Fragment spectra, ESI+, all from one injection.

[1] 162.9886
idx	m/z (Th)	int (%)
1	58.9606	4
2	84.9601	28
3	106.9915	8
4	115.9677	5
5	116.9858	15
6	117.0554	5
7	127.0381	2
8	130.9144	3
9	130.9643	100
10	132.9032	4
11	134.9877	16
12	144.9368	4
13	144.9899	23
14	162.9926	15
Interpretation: Reads as inorganic or metal-containing ion. (p = 0.80). RT 97 s.

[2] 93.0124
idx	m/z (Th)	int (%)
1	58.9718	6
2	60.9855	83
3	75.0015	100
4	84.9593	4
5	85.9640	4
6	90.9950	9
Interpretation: CH5N2OS+; most likely CH4N2OS as [M+H]+. No structure assigned. (p = 0.83). RT 128 s.
Chance of each structure for CH4N2OS [M+H]+: hydroxythiourea, NC(=S)NO (0.11); diazenyl-methyl-oxidosulfanium, C[S+]([O-])N=N (0.07); hydroxy (1E)-N-aminomethanimidothioate, NN=CSO (0.04); hydroxy carbamimidothioate, N=C(N)SO (0.03); methoxysulfanyldiazene, COSN=N (0.03); none of these (0.72)

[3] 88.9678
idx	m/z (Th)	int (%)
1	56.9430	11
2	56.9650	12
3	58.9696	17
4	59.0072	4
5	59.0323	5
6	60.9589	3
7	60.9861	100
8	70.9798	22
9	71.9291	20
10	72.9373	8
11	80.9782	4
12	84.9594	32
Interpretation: Reads as inorganic or metal-containing ion. (p = 0.80). RT 95 s.

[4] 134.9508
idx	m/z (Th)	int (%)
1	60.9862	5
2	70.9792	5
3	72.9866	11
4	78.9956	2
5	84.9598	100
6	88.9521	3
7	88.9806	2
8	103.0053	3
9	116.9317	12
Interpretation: Reads as inorganic or metal-containing ion. (p = 0.80). RT 93 s.

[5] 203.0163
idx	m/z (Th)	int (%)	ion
1	152.9791	4
2	154.9452	4
3	166.9614	4
4	166.9921	3
5	170.9903	63	C4H4NaO6+ loss of CH4O
6	174.9666	2
7	184.8844	2
8	184.9485	5
9	184.9682	12
10	185.0053	100	C5H6NaO6+ loss of H2O
11	193.9590	7
12	203.0144	44	precursor
Interpretation: Tentative composition C5H8NaO7+. The call may need more than this one scan. (p = 0.65). RT 93 s.
Chance of each structure for C5H8O7 [M+Na]+: COC(O)(C(=O)O)C(O)C(=O)O (in silico) (0.08); COC(=O)C(O)C(O)(O)C(=O)O (in silico) (0.04); none of these (0.88)

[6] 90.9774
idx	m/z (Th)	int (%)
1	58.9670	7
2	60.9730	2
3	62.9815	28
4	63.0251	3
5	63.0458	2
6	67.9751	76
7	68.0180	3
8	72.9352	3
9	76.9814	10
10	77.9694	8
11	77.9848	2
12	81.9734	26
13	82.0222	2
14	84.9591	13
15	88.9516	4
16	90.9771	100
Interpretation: Reads as inorganic or metal-containing ion. (p = 0.80). RT 95 s.

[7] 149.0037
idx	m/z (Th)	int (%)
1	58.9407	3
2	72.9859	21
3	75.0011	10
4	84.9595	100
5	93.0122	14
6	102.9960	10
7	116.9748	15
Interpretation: Reads as inorganic or metal-containing ion. (p = 0.80). RT 99 s.

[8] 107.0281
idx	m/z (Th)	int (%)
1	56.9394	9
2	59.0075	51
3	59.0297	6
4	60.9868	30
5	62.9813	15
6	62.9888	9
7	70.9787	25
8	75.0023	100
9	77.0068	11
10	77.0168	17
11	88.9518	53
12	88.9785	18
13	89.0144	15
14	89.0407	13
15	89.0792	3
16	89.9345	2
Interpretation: Neutral losses: CH2O to 77.0168, CH4O to 75.0023, C2H6O to 60.9868. No confident formula. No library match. RT 131 s.

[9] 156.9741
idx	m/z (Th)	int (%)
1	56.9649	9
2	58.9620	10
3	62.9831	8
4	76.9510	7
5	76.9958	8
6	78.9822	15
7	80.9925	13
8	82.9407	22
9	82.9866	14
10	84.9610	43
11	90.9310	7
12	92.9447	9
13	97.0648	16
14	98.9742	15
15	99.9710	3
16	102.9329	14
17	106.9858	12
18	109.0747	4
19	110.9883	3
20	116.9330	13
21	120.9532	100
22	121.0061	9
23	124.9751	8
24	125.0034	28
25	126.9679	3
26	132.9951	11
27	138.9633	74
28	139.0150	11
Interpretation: Neutral losses: H2O to 138.9633, 2 H2O to 120.9532. No confident formula. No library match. RT 111 s.

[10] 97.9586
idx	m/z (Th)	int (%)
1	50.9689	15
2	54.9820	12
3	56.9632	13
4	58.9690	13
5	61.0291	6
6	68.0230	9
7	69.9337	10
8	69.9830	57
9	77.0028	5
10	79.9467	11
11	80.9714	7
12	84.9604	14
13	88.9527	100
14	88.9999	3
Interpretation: Reads as inorganic or metal-containing ion. (p = 0.80). RT 123 s.

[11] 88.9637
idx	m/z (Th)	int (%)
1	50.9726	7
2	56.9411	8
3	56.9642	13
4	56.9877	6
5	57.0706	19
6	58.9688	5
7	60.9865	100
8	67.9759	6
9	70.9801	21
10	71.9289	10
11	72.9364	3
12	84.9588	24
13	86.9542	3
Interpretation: Reads as inorganic or metal-containing ion. (p = 0.80). RT 119 s.

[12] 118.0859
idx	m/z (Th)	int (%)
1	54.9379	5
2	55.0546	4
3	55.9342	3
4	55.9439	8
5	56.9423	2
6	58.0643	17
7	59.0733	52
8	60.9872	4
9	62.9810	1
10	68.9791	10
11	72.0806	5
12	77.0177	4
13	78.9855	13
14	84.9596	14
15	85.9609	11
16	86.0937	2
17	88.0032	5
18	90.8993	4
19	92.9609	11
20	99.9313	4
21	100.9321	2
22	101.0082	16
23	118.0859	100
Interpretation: Tentative composition C5H12NO2+. RT 104 s.

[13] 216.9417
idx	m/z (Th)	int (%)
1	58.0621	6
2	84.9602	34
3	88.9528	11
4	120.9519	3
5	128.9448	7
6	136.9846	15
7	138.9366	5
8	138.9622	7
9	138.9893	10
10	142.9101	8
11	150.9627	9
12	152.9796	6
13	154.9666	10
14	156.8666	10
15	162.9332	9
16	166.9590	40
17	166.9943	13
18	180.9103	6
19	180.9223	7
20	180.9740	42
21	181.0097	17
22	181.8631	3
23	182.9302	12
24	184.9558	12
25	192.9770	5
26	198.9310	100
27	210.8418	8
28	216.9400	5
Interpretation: Reads as inorganic or metal-containing ion. (p = 0.80). RT 126 s.

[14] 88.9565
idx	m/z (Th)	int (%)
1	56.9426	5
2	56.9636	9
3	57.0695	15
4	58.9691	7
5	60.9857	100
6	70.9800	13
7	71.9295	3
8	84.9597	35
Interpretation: Reads as inorganic or metal-containing ion. (p = 0.80). RT 110 s.

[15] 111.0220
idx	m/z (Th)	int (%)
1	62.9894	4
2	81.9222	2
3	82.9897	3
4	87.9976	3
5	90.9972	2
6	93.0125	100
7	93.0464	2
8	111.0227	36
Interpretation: CH7N2O2S+; most likely CH6N2O2S as [M+H]+. No structure assigned. (p = 0.80). RT 116 s.

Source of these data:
Mass spectrometer: 6545 Q-TOF LC/MS
Study design: Bronchoalveolar lavage fluid from mice with or without induced acute respiratory distress syndrome was analysed by untargeted metabolomics. ARDS mice were treated with engineered extracellular vesicles carrying IL-10 or IL-4, and compared with sham-treated and LPS-only mice and with healthy controls.
Run type: blank
Study: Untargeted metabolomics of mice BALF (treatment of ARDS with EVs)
